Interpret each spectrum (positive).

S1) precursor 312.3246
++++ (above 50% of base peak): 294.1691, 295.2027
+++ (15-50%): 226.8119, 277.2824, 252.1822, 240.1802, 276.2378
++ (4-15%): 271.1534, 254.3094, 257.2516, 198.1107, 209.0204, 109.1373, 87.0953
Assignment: Ion formula probably C20H42NO+. A better scan would help confirm this. Retention time: 41.2 min.

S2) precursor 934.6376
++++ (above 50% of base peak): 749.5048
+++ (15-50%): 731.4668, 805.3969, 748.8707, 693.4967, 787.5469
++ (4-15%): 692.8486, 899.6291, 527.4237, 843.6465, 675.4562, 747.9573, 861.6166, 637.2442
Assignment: Ion formula probably C56H88NO10+. A better scan would help confirm this. (p = 0.78). Retention time: 41.2 min.
Peak assignments: 843.6465 C55H87O6+ loss of CHNO4; 787.5469 C50H75O7+ loss of C6H13NO3; 749.5048 C42H71NO10+•; 693.4967 C43H67NO6+•; 527.4237 C38H55O+

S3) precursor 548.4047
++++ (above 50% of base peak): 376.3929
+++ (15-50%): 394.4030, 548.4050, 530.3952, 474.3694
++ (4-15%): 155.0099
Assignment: Probably LPE O-24:2, C29H58NO6P, as [M+H]+. A better scan would help confirm this. (p = 0.75). Retention time: 41.3 min.
Peak assignments: 548.4050 C29H59NO6P+ precursor; 530.3952 C29H57NO5P+ loss of H2O; 474.3694 C26H53NO4P+ loss of C3H6O2; 394.4030 C26H52NO+ loss of C3H7O5P; 376.3929 C26H50N+ loss of C3H9O6P; 155.0099 C3H8O5P+

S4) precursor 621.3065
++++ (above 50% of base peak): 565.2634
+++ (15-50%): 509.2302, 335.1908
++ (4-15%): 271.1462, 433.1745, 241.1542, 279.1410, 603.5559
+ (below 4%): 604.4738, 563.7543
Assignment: Ion formula C33H51O7P2+; adduct and structure open. A better scan would help confirm this. Retention time: 41.3 min.

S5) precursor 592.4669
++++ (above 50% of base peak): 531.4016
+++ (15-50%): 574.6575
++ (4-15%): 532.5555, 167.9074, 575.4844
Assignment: C32H67NO6P+; most likely C32H66NO6P as [M+H]+. No structure assigned. Likely class: Glycerophospholipids. A better scan would help confirm this. (p = 0.91). Retention time: 41.4 min.

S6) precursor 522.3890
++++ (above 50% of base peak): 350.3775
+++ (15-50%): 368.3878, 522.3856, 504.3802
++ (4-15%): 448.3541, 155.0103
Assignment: Tentatively the lipid LPE O-22:1 (C27H56NO6P, [M+H]+). (p = 0.91). Retention time: 41.4 min.
Peak assignments: 522.3856 C27H57NO6P+ precursor; 504.3802 C27H55NO5P+ loss of H2O; 448.3541 C24H51NO4P+ loss of C3H6O2; 368.3878 C24H50NO+ loss of C3H7O5P; 350.3775 C24H48N+ loss of C3H9O6P; 155.0103 C3H8O5P+

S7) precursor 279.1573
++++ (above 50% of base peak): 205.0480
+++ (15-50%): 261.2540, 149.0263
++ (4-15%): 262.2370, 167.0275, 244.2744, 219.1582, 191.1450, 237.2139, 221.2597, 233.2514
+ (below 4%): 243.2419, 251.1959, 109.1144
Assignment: Ion formula C16H23O4+; adduct and structure open. A better scan would help confirm this. Much of the strong signal is not assigned to this ion. Retention time: 41.5 min.

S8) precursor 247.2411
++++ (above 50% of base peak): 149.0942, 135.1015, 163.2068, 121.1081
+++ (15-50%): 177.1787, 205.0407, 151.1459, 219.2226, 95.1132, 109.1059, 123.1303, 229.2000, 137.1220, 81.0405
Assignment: Ion formula C18H31+; adduct and structure open. A better scan would help confirm this. Much of the strong signal is not assigned to this ion. Retention time: 41.5 min.

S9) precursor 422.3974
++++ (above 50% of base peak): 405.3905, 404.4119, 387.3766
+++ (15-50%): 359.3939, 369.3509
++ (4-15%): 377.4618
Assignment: Ion formula probably C27H52NO2+. A better scan would help confirm this. Much of the strong signal is not assigned to this ion. Retention time: 41.6 min.

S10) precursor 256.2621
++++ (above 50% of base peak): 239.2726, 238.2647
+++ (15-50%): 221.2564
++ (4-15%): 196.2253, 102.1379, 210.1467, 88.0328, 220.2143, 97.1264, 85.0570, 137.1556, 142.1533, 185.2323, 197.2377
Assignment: Ion formula probably C16H34NO+. Much of the strong signal is not assigned to this ion. Retention time: 41.7 min.

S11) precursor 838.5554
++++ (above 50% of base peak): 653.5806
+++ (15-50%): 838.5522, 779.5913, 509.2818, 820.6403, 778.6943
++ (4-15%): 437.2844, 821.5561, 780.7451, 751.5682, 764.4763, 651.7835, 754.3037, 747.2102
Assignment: Ion formula probably C46H81NO10P+. A better scan would help confirm this. Retention time: 41.7 min.

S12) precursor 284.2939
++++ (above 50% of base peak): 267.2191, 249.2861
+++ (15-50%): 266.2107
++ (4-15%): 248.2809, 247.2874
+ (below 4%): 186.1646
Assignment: Ion formula probably C18H38NO+. Much of the strong signal is not assigned to this ion. Retention time: 41.7 min.

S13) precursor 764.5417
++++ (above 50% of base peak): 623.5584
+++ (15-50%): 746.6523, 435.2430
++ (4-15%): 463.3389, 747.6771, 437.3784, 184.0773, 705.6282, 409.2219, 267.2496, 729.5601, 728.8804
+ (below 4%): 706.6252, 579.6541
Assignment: Ion formula probably C40H79NO10P+. Retention time: 41.7 min.
Peak assignments: 623.5584 C39H75O5+ loss of CH4NO5P; 409.2219 C22H33O7+

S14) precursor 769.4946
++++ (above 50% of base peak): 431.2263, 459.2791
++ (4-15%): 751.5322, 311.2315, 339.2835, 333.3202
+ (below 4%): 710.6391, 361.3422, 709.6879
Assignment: Ion formula probably C40H75NaO10P+. Another ion of the same compound would help confirm this. Much of the strong signal is not assigned to this ion. Retention time: 41.8 min.

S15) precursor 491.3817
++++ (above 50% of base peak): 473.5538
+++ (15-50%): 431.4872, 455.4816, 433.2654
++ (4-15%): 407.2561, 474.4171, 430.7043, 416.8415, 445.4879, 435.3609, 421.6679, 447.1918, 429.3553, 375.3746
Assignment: Ion formula probably C29H51N2O4+. A better scan would help confirm this. Retention time: 41.8 min.

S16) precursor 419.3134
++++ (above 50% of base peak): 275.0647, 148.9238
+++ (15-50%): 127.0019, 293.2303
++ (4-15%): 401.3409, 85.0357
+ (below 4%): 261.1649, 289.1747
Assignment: Ion formula C26H43O4+; adduct and structure open. A better scan would help confirm this. Much of the strong signal is not assigned to this ion. Retention time: 41.9 min.

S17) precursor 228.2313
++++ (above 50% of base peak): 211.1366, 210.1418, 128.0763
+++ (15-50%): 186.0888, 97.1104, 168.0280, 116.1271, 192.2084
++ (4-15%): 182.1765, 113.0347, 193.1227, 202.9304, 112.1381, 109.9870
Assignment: Ion formula probably C14H30NO+. A better scan would help confirm this. Much of the strong signal is not assigned to this ion. Retention time: 42.0 min.

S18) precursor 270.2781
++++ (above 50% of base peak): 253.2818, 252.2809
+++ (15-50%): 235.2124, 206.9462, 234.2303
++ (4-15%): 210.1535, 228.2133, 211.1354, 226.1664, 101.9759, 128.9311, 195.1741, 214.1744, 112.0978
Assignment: Ion formula probably C17H36NO+. A better scan would help confirm this. Much of the strong signal is not assigned to this ion. Retention time: 42.0 min.

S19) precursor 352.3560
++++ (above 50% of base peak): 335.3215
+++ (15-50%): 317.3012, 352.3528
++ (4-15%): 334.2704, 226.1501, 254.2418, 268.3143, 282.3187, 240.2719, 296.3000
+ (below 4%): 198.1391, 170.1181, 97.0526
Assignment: Ion formula C23H46NO+; adduct and structure open. A better scan would help confirm this. Retention time: 42.1 min.

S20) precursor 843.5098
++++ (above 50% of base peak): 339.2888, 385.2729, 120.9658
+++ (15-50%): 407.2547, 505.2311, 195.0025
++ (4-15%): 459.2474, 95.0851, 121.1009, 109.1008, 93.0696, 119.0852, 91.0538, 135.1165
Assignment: Ion formula probably C46H77NaO10P+. Retention time: 42.1 min.
Peak assignments: 505.2311 C25H39NaO7P+; 459.2474 C21H41NaO7P+; 385.2729 C25H37O3+; 339.2888 C21H39O3+; 195.0025 C3H9NaO6P+; 135.1165 C10H15+; 121.1009 C9H13+; 119.0852 C9H11+; 109.1008 C8H13+; 95.0851 C7H11+; 93.0696 C7H9+; 91.0538 C7H7+

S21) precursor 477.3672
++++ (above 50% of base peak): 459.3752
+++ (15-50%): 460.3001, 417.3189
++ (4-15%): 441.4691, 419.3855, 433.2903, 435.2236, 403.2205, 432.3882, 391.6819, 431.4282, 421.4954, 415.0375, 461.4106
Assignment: Ion formula probably C28H49N2O4+. A better scan would help confirm this. Retention time: 42.2 min.

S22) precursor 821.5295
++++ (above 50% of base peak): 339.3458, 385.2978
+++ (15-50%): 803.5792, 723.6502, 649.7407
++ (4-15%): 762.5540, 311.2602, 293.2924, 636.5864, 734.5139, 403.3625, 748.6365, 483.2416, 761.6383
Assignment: Ion formula probably C46H78O10P+. A better scan would help confirm this. Much of the strong signal is not assigned to this ion. Retention time: 42.3 min.

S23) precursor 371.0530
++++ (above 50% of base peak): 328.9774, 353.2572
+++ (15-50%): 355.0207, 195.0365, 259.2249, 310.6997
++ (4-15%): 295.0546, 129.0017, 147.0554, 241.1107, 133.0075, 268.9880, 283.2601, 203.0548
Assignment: Likely metal adduct ion. A better scan would help confirm this. (p = 0.76). Retention time: 42.3 min.

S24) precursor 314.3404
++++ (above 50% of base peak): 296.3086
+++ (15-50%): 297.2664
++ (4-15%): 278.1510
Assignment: Ion formula probably C20H44NO+. A better scan would help confirm this. Retention time: 42.4 min.

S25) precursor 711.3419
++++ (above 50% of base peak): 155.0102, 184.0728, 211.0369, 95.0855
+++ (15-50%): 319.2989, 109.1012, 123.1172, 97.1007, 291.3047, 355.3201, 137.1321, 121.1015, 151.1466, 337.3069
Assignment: By mass alone: 137.1321 C10H17+, 123.1172 C9H15+, 121.1015 C9H13+, 109.1012 C8H13+, 97.1007 C7H13+, 95.0855 C7H11+. No confident formula. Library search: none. Retention time: 42.4 min.

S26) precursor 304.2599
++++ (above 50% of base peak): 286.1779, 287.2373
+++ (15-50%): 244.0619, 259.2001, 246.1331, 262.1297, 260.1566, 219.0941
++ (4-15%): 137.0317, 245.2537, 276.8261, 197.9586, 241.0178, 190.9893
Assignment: Ion formula probably C18H35NNaO+. Another ion of the same compound would help confirm this. Much of the strong signal is not assigned to this ion. Retention time: 42.5 min.

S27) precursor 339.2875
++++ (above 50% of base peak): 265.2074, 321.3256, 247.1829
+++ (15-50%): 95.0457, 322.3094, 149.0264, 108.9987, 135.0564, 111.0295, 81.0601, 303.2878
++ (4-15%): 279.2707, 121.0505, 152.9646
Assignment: Ion formula probably C21H39O3+. Much of the strong signal is not assigned to this ion. Retention time: 42.5 min.

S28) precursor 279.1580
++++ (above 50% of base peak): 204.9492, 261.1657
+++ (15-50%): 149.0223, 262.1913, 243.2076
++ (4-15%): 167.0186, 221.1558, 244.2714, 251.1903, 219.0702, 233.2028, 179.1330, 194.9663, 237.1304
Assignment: Ion formula probably C16H23O4+. A better scan would help confirm this. Much of the strong signal is not assigned to this ion. Retention time: 42.6 min.

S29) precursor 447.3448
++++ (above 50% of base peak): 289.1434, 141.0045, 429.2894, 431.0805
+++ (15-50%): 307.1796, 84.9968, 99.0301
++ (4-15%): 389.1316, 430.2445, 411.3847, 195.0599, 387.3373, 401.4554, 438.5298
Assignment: Ion formula C28H47O4+; adduct and structure open. A better scan would help confirm this. Much of the strong signal is not assigned to this ion. Retention time: 42.6 min.

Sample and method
Sample origin: Homo sapiens
Instrument: LTQ Orbitrap Velos
Study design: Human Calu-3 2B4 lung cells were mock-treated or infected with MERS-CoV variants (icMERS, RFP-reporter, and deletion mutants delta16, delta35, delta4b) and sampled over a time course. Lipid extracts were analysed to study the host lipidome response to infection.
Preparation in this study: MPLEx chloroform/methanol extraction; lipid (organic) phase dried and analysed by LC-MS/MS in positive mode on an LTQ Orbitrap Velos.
Material: Calu-3 2B4 cells
Time: 3 hours
Method: lipidomics, positive mode
Treatment: mock infection
Project: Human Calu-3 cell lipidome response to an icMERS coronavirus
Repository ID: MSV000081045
